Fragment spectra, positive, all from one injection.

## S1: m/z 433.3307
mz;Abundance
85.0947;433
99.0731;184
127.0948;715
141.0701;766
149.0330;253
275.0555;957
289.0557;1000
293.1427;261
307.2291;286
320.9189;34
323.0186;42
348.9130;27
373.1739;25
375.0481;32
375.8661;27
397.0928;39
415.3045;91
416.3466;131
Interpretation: Ion formula probably C27H45O4+. This scan alone may not settle the call. Much of the strong signal is not assigned to this ion. Elutes at 16.1 min.

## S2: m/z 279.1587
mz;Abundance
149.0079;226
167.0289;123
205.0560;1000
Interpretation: The ion is C16H23O4+. This scan alone may not settle the call. Much of the strong signal is not assigned to this ion. Elutes at 11.3 min.

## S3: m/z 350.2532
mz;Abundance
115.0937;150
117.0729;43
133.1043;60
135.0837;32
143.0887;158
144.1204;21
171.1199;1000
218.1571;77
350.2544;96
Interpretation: Candidate ion formulas, none certain: C21H36NOS+ (score 0.50, explains 82%). Elutes at 11.7 min.

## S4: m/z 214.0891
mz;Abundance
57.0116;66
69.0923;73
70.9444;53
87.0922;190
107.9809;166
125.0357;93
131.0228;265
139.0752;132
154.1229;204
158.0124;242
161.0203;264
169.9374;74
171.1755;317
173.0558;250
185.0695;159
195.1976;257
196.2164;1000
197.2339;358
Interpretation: Not annotated. Elutes at 10.8 min.

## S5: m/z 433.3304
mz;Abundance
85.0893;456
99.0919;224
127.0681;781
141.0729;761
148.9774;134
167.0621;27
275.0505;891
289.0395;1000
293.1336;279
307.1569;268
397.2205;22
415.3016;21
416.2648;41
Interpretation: Ion formula probably C27H45O4+. This scan alone may not settle the call. Much of the strong signal is not assigned to this ion. Elutes at 14.5 min.

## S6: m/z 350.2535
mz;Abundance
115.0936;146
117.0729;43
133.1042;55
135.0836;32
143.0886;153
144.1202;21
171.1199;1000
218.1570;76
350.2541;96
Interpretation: Candidate ion formulas, none certain: C21H36NOS+ (score 0.39, explains 82%). Elutes at 12.3 min.

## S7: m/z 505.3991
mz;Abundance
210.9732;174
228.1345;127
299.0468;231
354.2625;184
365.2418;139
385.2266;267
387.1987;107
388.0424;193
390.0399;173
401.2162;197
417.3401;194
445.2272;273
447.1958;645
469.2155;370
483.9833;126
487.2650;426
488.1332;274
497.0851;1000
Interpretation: Ion formula probably C30H53N2O4+. This scan alone may not settle the call. Much of the strong signal is not assigned to this ion. Elutes at 16.0 min.

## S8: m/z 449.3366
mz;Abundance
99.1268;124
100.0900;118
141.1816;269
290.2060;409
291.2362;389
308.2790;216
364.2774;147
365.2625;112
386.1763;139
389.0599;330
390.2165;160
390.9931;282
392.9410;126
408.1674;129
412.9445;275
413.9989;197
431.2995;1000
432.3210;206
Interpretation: Ion formula probably C26H45N2O4+. This scan alone may not settle the call. Much of the strong signal is not assigned to this ion. Elutes at 12.9 min.

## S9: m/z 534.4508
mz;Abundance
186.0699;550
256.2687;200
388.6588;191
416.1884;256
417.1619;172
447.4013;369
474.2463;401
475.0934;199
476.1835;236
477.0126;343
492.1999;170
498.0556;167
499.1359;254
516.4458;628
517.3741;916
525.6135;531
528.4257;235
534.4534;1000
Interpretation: Ion formula probably C33H60NO4+. This scan alone may not settle the call. Much of the strong signal is not assigned to this ion. Elutes at 15.5 min.

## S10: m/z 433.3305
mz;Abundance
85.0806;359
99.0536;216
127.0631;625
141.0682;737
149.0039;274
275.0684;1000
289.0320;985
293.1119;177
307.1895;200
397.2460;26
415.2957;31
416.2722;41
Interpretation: Ion formula probably C27H45O4+. This scan alone may not settle the call. Much of the strong signal is not assigned to this ion. Elutes at 14.9 min.

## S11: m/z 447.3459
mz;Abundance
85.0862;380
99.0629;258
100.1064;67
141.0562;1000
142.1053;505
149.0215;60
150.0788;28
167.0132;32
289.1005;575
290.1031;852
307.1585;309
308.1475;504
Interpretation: Ion formula probably C28H47O4+. This scan alone may not settle the call. Much of the strong signal is not assigned to this ion. Elutes at 15.2 min.

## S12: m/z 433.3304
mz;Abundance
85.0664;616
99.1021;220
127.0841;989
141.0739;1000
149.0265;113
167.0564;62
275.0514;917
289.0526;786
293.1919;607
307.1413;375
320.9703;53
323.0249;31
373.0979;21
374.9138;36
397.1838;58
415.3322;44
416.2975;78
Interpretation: Ion formula probably C27H45O4+. This scan alone may not settle the call. Much of the strong signal is not assigned to this ion. Elutes at 14.1 min.

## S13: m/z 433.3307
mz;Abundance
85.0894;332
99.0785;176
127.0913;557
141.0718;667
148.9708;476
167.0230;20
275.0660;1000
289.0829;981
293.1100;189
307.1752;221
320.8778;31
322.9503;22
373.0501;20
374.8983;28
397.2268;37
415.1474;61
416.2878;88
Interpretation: Ion formula probably C27H45O4+. This scan alone may not settle the call. Much of the strong signal is not assigned to this ion. Elutes at 15.3 min.

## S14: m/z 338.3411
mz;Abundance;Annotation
95.0853;96;C7H11+
97.1009;140;C7H13+
100.0755;58;C5H10NO+
109.1011;81;C8H13+
111.1167;108;C8H15+
114.0912;100;C6H12NO+
121.1011;65;C9H13+
123.1169;63;C9H15+
128.1070;86;C7H14NO+
135.1169;107;C10H15+
142.1227;74;C8H16NO+ (loss of C14H28)
149.1325;101;C11H17+ (loss of C11H27NO)
156.1382;54;C9H18NO+ (loss of C13H26)
163.1482;70;C12H19+ (loss of C10H25NO)
177.1639;53;C13H21+ (loss of C9H23NO)
303.3047;319;C22H39+ (loss of H2O + NH3)
321.3151;332;C22H41O+ (loss of NH3)
338.3418;1000;precursor
Interpretation: A weak lead: FA 22:1 amide, C22H43NO, [M+H]+. (p = 0.60). Elutes at 13.9 min.

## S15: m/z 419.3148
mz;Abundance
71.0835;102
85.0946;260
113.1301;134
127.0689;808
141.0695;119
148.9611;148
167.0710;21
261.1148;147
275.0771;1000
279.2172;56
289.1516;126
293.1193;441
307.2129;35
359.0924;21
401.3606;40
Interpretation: The ion is C26H43O4+. This scan alone may not settle the call. Much of the strong signal is not assigned to this ion. Elutes at 13.4 min.

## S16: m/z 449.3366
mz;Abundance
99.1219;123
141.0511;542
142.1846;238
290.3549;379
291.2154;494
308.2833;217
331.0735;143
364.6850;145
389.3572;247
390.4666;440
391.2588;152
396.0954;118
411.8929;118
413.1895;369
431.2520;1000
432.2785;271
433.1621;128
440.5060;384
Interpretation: Ion formula probably C26H45N2O4+. This scan alone may not settle the call. Much of the strong signal is not assigned to this ion. Elutes at 12.2 min.

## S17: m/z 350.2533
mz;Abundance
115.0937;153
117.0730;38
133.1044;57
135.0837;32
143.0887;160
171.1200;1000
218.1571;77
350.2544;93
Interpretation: Candidate ion formulas, none certain: C21H36NOS+ (score 0.43, explains 82%). Elutes at 11.3 min.

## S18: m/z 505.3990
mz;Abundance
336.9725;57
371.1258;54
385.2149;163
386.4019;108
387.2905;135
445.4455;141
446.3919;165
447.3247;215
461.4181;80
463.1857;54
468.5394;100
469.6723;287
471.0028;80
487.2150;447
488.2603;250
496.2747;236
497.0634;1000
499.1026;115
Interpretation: Ion formula probably C30H53N2O4+. This scan alone may not settle the call. Much of the strong signal is not assigned to this ion. Elutes at 14.8 min.

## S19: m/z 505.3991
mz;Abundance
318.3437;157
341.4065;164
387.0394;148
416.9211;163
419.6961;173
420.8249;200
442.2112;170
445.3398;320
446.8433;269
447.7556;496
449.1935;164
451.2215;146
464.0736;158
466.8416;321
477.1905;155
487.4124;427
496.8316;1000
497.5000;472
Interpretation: Ion formula probably C30H53N2O4+. This scan alone may not settle the call. Much of the strong signal is not assigned to this ion. Elutes at 15.4 min.

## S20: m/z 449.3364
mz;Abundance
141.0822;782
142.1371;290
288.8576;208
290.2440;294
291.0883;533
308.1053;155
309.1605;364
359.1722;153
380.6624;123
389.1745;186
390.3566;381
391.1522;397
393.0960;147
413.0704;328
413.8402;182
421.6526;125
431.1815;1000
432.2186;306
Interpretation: Ion formula probably C26H45N2O4+. This scan alone may not settle the call. Much of the strong signal is not assigned to this ion. Elutes at 14.1 min.

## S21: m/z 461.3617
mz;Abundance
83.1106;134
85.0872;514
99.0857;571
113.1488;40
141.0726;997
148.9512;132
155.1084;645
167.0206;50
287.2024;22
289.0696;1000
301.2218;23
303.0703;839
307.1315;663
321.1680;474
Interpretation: The ion is C29H49O4+. This scan alone may not settle the call. Much of the strong signal is not assigned to this ion. Elutes at 16.1 min.

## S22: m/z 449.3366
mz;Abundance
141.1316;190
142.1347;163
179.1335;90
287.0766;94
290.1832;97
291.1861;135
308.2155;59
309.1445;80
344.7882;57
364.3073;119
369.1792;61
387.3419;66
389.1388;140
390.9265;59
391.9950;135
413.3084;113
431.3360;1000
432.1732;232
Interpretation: Ion formula probably C26H45N2O4+. This scan alone may not settle the call. Much of the strong signal is not assigned to this ion. Elutes at 11.6 min.

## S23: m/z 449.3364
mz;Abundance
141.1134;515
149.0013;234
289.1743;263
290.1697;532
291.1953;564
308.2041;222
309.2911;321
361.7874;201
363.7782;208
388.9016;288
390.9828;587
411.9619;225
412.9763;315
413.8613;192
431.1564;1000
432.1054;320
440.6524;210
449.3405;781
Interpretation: Ion formula probably C26H45N2O4+. This scan alone may not settle the call. Much of the strong signal is not assigned to this ion. Elutes at 13.7 min.

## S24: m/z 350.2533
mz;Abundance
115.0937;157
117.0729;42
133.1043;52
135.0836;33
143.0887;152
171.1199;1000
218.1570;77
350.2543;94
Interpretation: Candidate ion formulas, none certain: C21H36NOS+ (score 0.42, explains 82%). Elutes at 10.2 min.

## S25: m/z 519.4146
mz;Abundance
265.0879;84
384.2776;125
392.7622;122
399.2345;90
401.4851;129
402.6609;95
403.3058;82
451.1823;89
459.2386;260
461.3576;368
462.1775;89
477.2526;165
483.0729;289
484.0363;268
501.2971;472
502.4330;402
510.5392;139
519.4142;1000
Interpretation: Ion formula probably C31H55N2O4+. This scan alone may not settle the call. Much of the strong signal is not assigned to this ion. Elutes at 16.1 min.

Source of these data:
MS platform: LTQ Velos ETD
Sample: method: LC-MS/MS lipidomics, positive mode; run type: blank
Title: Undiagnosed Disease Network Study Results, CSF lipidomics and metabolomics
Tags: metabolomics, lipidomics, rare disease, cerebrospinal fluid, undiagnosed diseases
